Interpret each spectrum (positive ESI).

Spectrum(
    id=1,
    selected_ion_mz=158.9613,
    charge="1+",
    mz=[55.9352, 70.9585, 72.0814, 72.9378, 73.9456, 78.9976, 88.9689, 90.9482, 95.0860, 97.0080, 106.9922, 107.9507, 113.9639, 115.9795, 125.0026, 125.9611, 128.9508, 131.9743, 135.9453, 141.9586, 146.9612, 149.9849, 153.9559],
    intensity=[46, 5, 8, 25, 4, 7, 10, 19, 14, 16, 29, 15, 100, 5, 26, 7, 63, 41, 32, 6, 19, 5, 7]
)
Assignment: Reads as inorganic or metal-containing ion. Estimated probability 0.80. Elutes at 141 s.

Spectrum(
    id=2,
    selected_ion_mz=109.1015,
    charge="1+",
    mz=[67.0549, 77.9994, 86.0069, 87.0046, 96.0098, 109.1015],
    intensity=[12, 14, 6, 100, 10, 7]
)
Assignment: The ion is C8H13+. A better scan would help confirm this. Some main peaks are unassigned, so the spectrum may be mixed. Elutes at 144 s.

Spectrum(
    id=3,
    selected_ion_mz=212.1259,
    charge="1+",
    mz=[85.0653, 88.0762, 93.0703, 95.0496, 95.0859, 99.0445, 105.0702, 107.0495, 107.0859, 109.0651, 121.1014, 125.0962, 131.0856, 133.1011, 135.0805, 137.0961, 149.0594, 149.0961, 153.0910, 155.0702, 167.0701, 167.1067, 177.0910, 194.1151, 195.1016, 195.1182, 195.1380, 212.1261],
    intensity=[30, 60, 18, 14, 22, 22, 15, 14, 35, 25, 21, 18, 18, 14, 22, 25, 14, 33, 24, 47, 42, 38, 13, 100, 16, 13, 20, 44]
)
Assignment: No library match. Tentative formulas, best first: C9H19NNaO3+ 0.09. Losses from the precursor: H2O to 194.1151. Low-mass fragments fit 88.0762 C4H10NO+, 85.0653 C5H9O+. Elutes at 144 s.

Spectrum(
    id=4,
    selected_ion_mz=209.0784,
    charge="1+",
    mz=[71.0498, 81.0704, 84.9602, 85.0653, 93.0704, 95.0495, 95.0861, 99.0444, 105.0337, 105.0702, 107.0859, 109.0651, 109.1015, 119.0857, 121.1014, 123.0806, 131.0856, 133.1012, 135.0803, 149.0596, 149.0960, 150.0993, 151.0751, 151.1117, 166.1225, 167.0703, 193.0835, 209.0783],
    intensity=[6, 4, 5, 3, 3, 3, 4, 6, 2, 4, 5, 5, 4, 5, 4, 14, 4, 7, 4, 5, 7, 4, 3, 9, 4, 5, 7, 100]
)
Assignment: C9H14NaO4+; most likely C9H14O4 as [M+Na]+. No structure assigned. A better scan would help confirm this. Estimated probability 0.70. Elutes at 146 s.
Peaks:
- m/z 71.0498 C4H7O+
- m/z 81.0704 C6H9+
- m/z 85.0653 C5H9O+
- m/z 93.0704 C7H9+
- m/z 95.0495 C6H7O+
- m/z 95.0861 C7H11+
- m/z 99.0444 C5H7O2+
- m/z 105.0337 C7H5O+
- m/z 105.0702 C8H9+
- m/z 107.0859 C8H11+
- m/z 109.0651 C7H9O+
- m/z 123.0806 C8H11O+
- m/z 135.0803 C9H11O+
- m/z 149.0596 C9H9O2+
- m/z 151.0751 C9H11O2+
- m/z 167.0703 C9H11O3+
- m/z 209.0783 precursor

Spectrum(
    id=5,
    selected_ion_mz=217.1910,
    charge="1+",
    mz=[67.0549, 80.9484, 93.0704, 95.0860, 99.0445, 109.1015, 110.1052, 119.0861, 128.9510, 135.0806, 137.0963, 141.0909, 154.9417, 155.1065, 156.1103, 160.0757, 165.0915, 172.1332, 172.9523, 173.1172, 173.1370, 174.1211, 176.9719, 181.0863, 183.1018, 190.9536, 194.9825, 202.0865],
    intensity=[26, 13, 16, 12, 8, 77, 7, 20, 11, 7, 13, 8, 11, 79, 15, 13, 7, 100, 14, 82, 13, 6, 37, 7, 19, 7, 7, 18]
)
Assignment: Best ion formula, uncertain: C11H25N2O2+. This ion alone may not settle the call. Some main peaks are unassigned, so the spectrum may be mixed. Elutes at 146 s.

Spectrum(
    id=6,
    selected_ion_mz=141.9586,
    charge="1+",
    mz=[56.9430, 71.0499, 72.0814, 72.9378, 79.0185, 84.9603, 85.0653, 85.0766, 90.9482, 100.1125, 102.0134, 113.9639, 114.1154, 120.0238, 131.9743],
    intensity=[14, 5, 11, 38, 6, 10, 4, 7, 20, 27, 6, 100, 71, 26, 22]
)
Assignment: Reads as inorganic or metal-containing ion. Estimated probability 0.80. Elutes at 148 s.

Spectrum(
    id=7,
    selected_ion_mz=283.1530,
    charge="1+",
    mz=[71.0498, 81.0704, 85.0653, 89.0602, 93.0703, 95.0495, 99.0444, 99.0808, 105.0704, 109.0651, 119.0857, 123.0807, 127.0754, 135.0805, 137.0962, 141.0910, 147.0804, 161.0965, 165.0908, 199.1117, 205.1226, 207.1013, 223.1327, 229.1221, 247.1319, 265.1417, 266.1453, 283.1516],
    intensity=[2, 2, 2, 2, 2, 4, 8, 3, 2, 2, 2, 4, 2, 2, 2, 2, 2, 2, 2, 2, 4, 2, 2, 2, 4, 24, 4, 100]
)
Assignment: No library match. Formula: undetermined. Losses from the precursor: 2 H2O to 247.1319, 3 H2O to 229.1221. Low-mass fragments fit 147.0804 C10H11O+, 141.0910 C8H13O2+, 137.0962 C9H13O+, 135.0805 C9H11O+, 127.0754 C7H11O2+, 123.0807 C8H11O+, 119.0857 C9H11+, 109.0651 C7H9O+, 105.0704 C8H9+, 99.0808 C6H11O+, 99.0444 C5H7O2+, 95.0495 C6H7O+, 93.0703 C7H9+, 89.0602 C4H9O2+, 85.0653 C5H9O+, 81.0704 C6H9+. Elutes at 150 s.

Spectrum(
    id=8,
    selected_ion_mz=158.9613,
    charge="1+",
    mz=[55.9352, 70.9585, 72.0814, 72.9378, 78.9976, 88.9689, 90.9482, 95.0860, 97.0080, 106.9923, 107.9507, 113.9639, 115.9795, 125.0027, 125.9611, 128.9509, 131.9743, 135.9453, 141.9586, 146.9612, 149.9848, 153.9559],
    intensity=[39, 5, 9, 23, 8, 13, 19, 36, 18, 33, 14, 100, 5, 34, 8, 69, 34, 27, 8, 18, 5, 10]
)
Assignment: Reads as inorganic or metal-containing ion. Estimated probability 0.80. Elutes at 152 s.

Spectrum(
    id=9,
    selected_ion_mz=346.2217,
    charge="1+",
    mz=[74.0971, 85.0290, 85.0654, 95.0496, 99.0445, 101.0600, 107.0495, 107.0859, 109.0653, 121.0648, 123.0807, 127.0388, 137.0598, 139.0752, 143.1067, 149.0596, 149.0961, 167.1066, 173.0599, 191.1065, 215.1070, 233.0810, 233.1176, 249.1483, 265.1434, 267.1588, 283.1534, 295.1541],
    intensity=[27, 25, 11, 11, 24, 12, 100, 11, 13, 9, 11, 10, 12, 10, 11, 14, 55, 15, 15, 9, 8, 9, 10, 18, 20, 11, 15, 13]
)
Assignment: Best ion formula, uncertain: C17H32NO6+. A better scan would help confirm this. Estimated probability 0.71. Elutes at 152 s.
Peaks:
- m/z 85.0290 C4H5O2+
- m/z 85.0654 C5H9O+
- m/z 95.0496 C6H7O+
- m/z 99.0445 C5H7O2+
- m/z 101.0600 C5H9O2+
- m/z 107.0495 C7H7O+
- m/z 107.0859 C8H11+
- m/z 109.0653 C7H9O+
- m/z 121.0648 C8H9O+
- m/z 123.0807 C8H11O+
- m/z 127.0388 C6H7O3+
- m/z 137.0598 C8H9O2+
- m/z 139.0752 C8H11O2+
- m/z 143.1067 C8H15O2+
- m/z 149.0596 C9H9O2+
- m/z 149.0961 C10H13O+
- m/z 167.1066 C10H15O2+
- m/z 173.0599 C11H9O2+
- m/z 215.1070 C14H15O2+
- m/z 233.1176 C14H17O3+
- m/z 249.1483 C15H21O3+
- m/z 265.1434 C15H21O4+
- m/z 267.1588 C15H23O4+

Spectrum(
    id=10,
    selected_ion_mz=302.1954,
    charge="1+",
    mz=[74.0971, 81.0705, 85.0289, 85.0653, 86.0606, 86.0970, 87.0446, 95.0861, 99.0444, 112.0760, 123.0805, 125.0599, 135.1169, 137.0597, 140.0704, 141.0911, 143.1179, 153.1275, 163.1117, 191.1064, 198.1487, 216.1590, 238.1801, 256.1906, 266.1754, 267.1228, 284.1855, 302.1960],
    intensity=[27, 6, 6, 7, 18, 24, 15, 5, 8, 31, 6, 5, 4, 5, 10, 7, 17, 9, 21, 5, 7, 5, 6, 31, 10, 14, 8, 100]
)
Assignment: Best ion formula, uncertain: C15H28NO5+. A better scan would help confirm this. Estimated probability 0.72. Elutes at 153 s.
Peaks:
- m/z 74.0971 C4H12N+
- m/z 81.0705 C6H9+
- m/z 85.0289 C4H5O2+
- m/z 85.0653 C5H9O+
- m/z 86.0606 C4H8NO+
- m/z 86.0970 C5H12N+
- m/z 87.0446 C4H7O2+
- m/z 95.0861 C7H11+
- m/z 99.0444 C5H7O2+
- m/z 112.0760 C6H10NO+
- m/z 123.0805 C8H11O+
- m/z 125.0599 C7H9O2+
- m/z 135.1169 C10H15+
- m/z 137.0597 C8H9O2+
- m/z 140.0704 C7H10NO2+
- m/z 141.0911 C8H13O2+
- m/z 153.1275 C10H17O+
- m/z 163.1117 C11H15O+
- m/z 191.1064 C12H15O2+
- m/z 198.1487 C11H20NO2+
- m/z 216.1590 C11H22NO3+
- m/z 238.1801 C14H24NO2+
- m/z 256.1906 C14H26NO3+
- m/z 266.1754 C15H24NO3+
- m/z 284.1855 C15H26NO4+
- m/z 302.1960 precursor

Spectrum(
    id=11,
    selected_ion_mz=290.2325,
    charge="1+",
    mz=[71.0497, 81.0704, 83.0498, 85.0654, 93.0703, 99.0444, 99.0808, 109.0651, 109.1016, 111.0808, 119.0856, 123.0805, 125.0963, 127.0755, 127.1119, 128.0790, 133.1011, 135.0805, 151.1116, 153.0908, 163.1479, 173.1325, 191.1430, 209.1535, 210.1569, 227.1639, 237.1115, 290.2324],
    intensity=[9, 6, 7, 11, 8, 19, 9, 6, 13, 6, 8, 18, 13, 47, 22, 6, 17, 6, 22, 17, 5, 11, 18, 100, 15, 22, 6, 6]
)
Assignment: Best ion formula, uncertain: C15H32NO4+. Estimated probability 0.74. Elutes at 156 s.
Peaks:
- m/z 71.0497 C4H7O+
- m/z 81.0704 C6H9+
- m/z 83.0498 C5H7O+
- m/z 85.0654 C5H9O+
- m/z 93.0703 C7H9+
- m/z 99.0444 C5H7O2+
- m/z 99.0808 C6H11O+
- m/z 109.0651 C7H9O+
- m/z 109.1016 C8H13+
- m/z 111.0808 C7H11O+
- m/z 119.0856 C9H11+
- m/z 123.0805 C8H11O+
- m/z 125.0963 C8H13O+
- m/z 127.0755 C7H11O2+
- m/z 127.1119 C8H15O+
- m/z 133.1011 C10H13+
- m/z 135.0805 C9H11O+
- m/z 151.1116 C10H15O+
- m/z 153.0908 C9H13O2+
- m/z 163.1479 C12H19+
- m/z 173.1325 C13H17+
- m/z 191.1430 C13H19O+
- m/z 209.1535 C13H21O2+
- m/z 227.1639 C13H23O3+
- m/z 290.2324 precursor

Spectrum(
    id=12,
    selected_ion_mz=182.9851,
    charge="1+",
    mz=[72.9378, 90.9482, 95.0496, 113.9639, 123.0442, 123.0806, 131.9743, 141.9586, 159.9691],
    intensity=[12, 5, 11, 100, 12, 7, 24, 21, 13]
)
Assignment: Reads as inorganic or metal-containing ion. Estimated probability 0.80. Elutes at 157 s.

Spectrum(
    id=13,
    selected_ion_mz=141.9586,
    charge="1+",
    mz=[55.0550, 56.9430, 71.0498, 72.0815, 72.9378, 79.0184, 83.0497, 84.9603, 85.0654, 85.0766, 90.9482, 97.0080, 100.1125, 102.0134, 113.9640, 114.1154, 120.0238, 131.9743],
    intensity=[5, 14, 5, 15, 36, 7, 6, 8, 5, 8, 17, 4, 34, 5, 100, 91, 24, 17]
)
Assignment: Reads as inorganic or metal-containing ion. Estimated probability 0.80. Elutes at 159 s.

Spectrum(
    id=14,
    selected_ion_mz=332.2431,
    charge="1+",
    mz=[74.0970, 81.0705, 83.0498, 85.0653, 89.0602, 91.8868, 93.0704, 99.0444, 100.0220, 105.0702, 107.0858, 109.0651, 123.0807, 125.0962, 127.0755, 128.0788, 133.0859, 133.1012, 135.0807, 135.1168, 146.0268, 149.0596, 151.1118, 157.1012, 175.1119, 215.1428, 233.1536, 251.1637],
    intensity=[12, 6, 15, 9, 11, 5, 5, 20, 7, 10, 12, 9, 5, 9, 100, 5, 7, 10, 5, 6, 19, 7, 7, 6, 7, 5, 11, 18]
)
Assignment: Best ion formula, uncertain: C17H34NO5+. Estimated probability 0.54. Elutes at 160 s.
Peaks:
- m/z 81.0705 C6H9+
- m/z 83.0498 C5H7O+
- m/z 85.0653 C5H9O+
- m/z 93.0704 C7H9+
- m/z 99.0444 C5H7O2+
- m/z 105.0702 C8H9+
- m/z 107.0858 C8H11+
- m/z 109.0651 C7H9O+
- m/z 123.0807 C8H11O+
- m/z 125.0962 C8H13O+
- m/z 127.0755 C7H11O2+
- m/z 133.1012 C10H13+
- m/z 135.0807 C9H11O+
- m/z 135.1168 C10H15+
- m/z 149.0596 C9H9O2+
- m/z 151.1118 C10H15O+
- m/z 157.1012 C12H13+
- m/z 175.1119 C12H15O+
- m/z 215.1428 C15H19O+
- m/z 233.1536 C15H21O2+
- m/z 251.1637 C15H23O3+

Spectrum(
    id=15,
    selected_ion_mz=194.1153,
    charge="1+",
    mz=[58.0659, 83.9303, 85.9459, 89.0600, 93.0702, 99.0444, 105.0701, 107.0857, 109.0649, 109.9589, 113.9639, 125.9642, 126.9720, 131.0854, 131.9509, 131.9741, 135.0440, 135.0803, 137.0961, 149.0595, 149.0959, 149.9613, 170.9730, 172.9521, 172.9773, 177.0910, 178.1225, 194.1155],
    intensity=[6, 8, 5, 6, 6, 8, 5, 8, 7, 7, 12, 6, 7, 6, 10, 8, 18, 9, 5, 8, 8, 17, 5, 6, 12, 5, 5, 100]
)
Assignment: Reads as inorganic or metal-containing ion. A better scan would help confirm this. Estimated probability 0.78. Elutes at 162 s.

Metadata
Organism: Homo sapiens
MS platform: Q Exactive
Study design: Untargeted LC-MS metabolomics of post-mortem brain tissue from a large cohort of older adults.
Material: brain tissue
Project: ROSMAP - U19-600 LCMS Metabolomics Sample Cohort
Tags: brain
